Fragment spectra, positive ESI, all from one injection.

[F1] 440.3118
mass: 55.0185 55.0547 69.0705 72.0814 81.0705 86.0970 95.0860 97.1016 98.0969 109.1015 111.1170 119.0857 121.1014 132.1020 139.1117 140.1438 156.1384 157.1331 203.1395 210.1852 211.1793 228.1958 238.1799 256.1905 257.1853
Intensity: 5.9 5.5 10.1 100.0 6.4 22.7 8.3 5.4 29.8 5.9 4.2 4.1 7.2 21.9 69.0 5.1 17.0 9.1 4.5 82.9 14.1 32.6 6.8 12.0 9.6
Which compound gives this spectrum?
Low-mass fragments fit 156.1384 C9H18NO+, 140.1438 C9H18N+, 139.1117 C9H15O+, 132.1020 C6H14NO2+, 109.1015 C8H13+, 98.0969 C6H12N+, 97.1016 C7H13+, 95.0860 C7H11+, 86.0970 C5H12N+, 81.0705 C6H9+, 72.0814 C4H10N+, 69.0705 C5H9+, 55.0547 C4H7+, 55.0185 C3H3O+. Commonly read as 86.0970 (leucine or isoleucine immonium), though other structures fit. It comes off at 5.0 min.

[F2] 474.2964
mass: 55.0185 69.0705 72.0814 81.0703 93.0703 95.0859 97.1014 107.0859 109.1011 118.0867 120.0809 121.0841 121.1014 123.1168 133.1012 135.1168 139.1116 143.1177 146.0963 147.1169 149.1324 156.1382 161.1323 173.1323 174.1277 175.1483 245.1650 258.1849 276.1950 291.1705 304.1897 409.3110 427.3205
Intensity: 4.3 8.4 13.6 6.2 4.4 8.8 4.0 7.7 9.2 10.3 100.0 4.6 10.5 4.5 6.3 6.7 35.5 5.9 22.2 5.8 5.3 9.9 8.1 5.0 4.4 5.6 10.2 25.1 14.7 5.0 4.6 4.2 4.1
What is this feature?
Low-mass fragments fit 173.1323 C13H17+, 161.1323 C12H17+, 156.1382 C9H18NO+, 149.1324 C11H17+, 147.1169 C11H15+, 146.0963 C10H12N+, 143.1177 C7H15N2O+, 139.1116 C9H15O+, 120.0809 C8H10N+, 118.0867 C5H12NO2+, 109.1011 C8H13+, 107.0859 C8H11+, 95.0859 C7H11+, 81.0703 C6H9+, 72.0814 C4H10N+, 69.0705 C5H9+. Commonly read as 120.0809 (phenylalanine immonium), though other structures fit. It comes off at 5.1 min.

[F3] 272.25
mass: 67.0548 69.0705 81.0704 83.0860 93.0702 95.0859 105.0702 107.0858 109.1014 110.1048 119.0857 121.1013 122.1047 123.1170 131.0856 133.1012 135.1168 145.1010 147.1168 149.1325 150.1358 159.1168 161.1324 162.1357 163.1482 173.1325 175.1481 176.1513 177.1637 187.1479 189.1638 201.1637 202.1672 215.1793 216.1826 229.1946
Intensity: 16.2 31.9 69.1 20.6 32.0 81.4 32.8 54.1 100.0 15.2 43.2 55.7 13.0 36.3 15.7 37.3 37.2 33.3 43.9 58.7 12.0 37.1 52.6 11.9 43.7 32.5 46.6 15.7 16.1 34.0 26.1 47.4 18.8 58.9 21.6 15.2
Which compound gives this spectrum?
Low-mass fragments fit 69.0705 C5H9+, 67.0548 C5H7+. It comes off at 5.1 min.

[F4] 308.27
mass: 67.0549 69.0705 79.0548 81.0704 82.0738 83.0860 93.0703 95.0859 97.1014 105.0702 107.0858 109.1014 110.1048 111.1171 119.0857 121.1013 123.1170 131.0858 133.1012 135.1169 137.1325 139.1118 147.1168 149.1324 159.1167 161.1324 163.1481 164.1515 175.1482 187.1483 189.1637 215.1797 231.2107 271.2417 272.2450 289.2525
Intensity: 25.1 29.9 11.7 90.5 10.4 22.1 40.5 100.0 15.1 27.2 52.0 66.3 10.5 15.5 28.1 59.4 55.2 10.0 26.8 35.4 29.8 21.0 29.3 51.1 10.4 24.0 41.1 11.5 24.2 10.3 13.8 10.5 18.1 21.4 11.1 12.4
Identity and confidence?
Low-mass fragments fit 163.1481 C12H19+, 161.1324 C12H17+, 149.1324 C11H17+, 147.1168 C11H15+, 139.1118 C9H15O+, 137.1325 C10H17+, 119.0857 C9H11+, 111.1171 C8H15+, 109.1014 C8H13+, 107.0858 C8H11+, 105.0702 C8H9+, 97.1014 C7H13+, 95.0859 C7H11+, 93.0703 C7H9+, 83.0860 C6H11+, 81.0704 C6H9+, 79.0548 C6H7+, 69.0705 C5H9+, 67.0549 C5H7+. It comes off at 5.1 min.

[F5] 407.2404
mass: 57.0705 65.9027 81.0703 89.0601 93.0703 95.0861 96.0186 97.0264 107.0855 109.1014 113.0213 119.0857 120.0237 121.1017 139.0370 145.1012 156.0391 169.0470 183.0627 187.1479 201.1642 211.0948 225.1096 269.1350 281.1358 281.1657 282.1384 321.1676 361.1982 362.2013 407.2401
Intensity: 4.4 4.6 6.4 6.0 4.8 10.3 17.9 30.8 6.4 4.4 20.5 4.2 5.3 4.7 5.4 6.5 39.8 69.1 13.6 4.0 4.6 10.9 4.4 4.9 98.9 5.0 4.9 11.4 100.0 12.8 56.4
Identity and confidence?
Low-mass fragments fit 145.1012 C11H13+, 107.0855 C8H11+, 95.0861 C7H11+, 89.0601 C4H9O2+, 81.0703 C6H9+. It comes off at 5.1 min.

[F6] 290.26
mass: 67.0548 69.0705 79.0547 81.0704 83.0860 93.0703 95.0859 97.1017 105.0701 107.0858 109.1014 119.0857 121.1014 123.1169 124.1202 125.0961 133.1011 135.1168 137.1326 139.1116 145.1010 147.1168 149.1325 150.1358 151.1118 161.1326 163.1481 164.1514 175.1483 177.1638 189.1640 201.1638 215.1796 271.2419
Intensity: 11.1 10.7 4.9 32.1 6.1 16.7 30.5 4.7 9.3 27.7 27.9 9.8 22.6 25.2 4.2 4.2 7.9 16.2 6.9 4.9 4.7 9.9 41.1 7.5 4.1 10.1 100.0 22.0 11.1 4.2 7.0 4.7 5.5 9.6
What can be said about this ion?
Low-mass fragments fit 163.1481 C12H19+, 161.1326 C12H17+, 149.1325 C11H17+, 147.1168 C11H15+, 137.1326 C10H17+, 119.0857 C9H11+, 109.1014 C8H13+, 107.0858 C8H11+, 105.0701 C8H9+, 95.0859 C7H11+, 93.0703 C7H9+, 83.0860 C6H11+, 81.0704 C6H9+, 69.0705 C5H9+, 67.0548 C5H7+. It comes off at 5.1 min.

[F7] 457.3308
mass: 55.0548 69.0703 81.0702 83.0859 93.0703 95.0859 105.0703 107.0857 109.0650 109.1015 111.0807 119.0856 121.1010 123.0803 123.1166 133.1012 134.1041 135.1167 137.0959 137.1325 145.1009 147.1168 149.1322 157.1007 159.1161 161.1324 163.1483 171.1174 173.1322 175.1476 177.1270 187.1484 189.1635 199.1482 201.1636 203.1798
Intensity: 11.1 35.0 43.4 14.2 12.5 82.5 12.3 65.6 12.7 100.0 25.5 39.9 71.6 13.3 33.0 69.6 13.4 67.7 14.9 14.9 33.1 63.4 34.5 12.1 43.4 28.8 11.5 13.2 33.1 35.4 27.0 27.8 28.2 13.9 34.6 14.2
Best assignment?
Low-mass fragments fit 171.1174 C13H15+, 163.1483 C12H19+, 161.1324 C12H17+, 147.1168 C11H15+, 145.1009 C11H13+, 137.1325 C10H17+, 137.0959 C9H13O+, 123.0803 C8H11O+, 119.0856 C9H11+, 111.0807 C7H11O+, 109.1015 C8H13+, 109.0650 C7H9O+, 107.0857 C8H11+, 105.0703 C8H9+, 95.0859 C7H11+, 93.0703 C7H9+, 83.0859 C6H11+, 81.0702 C6H9+, 69.0703 C5H9+, 55.0548 C4H7+. It comes off at 5.2 min.

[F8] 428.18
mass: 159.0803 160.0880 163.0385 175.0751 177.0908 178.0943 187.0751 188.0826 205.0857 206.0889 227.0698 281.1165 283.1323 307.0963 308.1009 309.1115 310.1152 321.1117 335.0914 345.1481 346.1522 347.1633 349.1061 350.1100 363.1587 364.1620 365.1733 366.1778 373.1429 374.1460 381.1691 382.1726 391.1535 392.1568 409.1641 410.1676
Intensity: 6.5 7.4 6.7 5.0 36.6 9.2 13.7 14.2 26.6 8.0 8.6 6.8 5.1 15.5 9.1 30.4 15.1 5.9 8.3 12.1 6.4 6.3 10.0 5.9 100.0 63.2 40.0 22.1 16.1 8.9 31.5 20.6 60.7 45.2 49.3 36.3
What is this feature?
Ion formula probably C24H27O7+. What was isolated is the M+1 isotope of that ion. It comes off at 5.2 min.

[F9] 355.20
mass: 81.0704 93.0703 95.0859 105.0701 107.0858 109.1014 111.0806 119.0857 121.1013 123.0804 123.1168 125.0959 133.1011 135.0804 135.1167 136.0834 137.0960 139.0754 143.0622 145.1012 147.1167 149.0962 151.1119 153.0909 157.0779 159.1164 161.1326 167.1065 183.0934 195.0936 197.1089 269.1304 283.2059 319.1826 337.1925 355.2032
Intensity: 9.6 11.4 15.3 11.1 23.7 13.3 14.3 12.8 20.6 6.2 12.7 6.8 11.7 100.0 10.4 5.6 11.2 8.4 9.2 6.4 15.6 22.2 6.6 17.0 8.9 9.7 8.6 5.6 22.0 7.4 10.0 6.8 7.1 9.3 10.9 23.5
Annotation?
Low-mass fragments fit 161.1326 C12H17+, 151.1119 C10H15O+, 149.0962 C10H13O+, 147.1167 C11H15+, 145.1012 C11H13+, 137.0960 C9H13O+, 135.0804 C9H11O+, 125.0959 C8H13O+, 123.0804 C8H11O+, 119.0857 C9H11+, 111.0806 C7H11O+, 109.1014 C8H13+, 107.0858 C8H11+, 105.0701 C8H9+, 95.0859 C7H11+, 93.0703 C7H9+, 81.0704 C6H9+. It comes off at 5.2 min.

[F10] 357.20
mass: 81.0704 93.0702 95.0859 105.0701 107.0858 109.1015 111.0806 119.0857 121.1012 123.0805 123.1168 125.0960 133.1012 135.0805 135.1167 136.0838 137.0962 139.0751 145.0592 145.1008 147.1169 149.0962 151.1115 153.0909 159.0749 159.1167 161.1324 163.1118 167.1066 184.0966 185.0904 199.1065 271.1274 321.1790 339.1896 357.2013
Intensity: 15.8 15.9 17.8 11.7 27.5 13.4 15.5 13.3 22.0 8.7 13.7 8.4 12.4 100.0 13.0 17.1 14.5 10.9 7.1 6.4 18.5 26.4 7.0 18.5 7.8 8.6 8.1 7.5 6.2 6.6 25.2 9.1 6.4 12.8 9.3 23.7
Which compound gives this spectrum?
Low-mass fragments fit 163.1118 C11H15O+, 161.1324 C12H17+, 159.1167 C12H15+, 151.1115 C10H15O+, 149.0962 C10H13O+, 147.1169 C11H15+, 137.0962 C9H13O+, 135.0805 C9H11O+, 125.0960 C8H13O+, 123.0805 C8H11O+, 119.0857 C9H11+, 111.0806 C7H11O+, 109.1015 C8H13+, 107.0858 C8H11+, 105.0701 C8H9+, 95.0859 C7H11+, 93.0702 C7H9+, 81.0704 C6H9+. It comes off at 5.2 min.

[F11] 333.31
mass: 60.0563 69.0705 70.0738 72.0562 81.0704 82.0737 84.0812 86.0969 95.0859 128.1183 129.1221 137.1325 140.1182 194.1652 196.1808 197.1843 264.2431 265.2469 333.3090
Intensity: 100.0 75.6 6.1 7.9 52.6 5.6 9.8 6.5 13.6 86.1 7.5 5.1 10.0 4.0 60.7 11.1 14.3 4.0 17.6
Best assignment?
Ion C21H38N3+, likely [M+H]+ of C21H37N3; structure open. What was isolated is the M+1 isotope of that ion. It comes off at 5.2 min.

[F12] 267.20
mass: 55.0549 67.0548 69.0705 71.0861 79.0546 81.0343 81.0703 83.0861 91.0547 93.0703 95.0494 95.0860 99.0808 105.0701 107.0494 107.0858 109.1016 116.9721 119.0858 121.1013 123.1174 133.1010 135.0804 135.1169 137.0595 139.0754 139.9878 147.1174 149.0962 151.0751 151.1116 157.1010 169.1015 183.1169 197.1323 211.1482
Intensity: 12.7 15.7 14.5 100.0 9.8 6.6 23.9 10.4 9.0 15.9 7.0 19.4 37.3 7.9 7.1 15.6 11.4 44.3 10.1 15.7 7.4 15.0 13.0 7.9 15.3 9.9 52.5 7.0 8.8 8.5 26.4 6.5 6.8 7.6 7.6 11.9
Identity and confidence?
Low-mass fragments fit 67.0548 C5H7+, 55.0549 C4H7+. It comes off at 5.2 min.

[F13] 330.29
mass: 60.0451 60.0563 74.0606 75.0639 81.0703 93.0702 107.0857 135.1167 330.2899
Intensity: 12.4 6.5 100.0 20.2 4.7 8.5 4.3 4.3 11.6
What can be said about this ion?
Low-mass fragments fit 93.0702 C7H9+, 74.0606 C3H8NO+. It comes off at 5.2 min.

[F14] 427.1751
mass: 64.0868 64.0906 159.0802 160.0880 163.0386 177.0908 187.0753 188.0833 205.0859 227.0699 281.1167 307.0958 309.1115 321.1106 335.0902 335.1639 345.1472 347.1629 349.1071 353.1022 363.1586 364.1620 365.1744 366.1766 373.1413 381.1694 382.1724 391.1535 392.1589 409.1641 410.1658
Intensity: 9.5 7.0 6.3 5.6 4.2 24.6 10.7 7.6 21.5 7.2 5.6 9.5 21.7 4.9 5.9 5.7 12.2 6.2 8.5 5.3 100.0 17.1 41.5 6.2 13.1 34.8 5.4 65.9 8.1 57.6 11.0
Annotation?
Low-mass fragments fit 159.0802 C11H11O+. It comes off at 5.2 min.

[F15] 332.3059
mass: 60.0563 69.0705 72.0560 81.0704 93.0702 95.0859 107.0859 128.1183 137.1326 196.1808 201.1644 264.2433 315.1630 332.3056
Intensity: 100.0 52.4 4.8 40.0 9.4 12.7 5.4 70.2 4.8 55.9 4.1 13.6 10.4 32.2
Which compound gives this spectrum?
Low-mass fragments fit 128.1183 C6H14N3+, 107.0859 C8H11+, 95.0859 C7H11+, 93.0702 C7H9+, 81.0704 C6H9+, 69.0705 C5H9+. It comes off at 5.2 min.

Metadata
Organism or sample type: Euphorbiaceae
MS platform: Q-Exactive Plus
Study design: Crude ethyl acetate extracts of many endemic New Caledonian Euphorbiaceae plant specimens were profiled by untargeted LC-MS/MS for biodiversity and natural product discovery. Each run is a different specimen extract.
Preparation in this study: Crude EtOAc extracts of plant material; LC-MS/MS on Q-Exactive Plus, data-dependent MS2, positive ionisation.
Extract: ethyl acetate
Material: plant crude extract
Method: Q-Exactive Plus, ddMS2, positive mode
Setting: New Caledonia
Study: New Caledonian Euphorbiaceae part2
